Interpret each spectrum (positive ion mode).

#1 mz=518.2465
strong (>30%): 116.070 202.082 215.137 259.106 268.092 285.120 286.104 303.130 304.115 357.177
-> Fragments with one fitting formula: 116.070 C5H10NO2+. Elutes at 2.1 min.

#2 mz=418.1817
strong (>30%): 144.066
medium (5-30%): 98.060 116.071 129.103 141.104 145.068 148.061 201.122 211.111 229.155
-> Tentative composition C20H25N4O6+. The selected precursor is its M+1 isotope peak. Estimated probability 0.70. Elutes at 2.2 min.

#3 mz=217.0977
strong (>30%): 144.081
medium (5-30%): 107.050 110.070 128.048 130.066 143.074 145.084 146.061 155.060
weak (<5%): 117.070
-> C12H13N2O2+; most likely C12H12N2O2 as [M+H]+. No structure assigned. Class: Indoles and derivatives. Estimated probability 0.87. Elutes at 2.5 min.

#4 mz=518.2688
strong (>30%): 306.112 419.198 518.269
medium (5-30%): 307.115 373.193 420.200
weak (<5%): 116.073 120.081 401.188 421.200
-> Tentative formulas, best first: C27H40N3O5S+ (96% of fragment height). Elutes at 3.4 min.

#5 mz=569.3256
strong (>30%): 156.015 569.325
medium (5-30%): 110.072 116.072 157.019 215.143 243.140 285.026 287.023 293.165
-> Fragments with one fitting formula: 116.072 C5H10NO2+. Elutes at 3.4 min.

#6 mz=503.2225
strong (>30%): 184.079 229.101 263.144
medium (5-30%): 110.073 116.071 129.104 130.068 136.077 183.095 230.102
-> Fragments with one fitting formula: 116.071 C5H10NO2+. Elutes at 3.4 min.

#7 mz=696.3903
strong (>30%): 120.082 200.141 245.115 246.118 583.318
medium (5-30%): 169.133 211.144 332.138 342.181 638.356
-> No annotation. Elutes at 4.5 min.

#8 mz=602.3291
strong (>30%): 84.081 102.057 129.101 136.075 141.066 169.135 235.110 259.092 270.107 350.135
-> Fragments with one fitting formula: 102.057 C4H8NO2+, 84.081 C5H10N+. Elutes at 4.7 min.

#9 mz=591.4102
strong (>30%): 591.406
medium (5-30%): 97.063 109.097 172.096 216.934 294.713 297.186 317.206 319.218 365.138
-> Tentative composition C29H60NaO10+. This ion alone may not settle the call. Elutes at 7.0 min.

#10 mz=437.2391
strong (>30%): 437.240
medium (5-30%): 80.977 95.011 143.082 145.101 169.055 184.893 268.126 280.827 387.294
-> Unknown. Elutes at 8.9 min.

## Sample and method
Source given for the study: environmental samples
MS platform: maXis
Preparation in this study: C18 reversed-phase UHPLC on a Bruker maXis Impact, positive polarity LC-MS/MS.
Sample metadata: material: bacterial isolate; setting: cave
Study: Cave Bacteria Metabolic Profiling
Keywords: Cave Bacteria
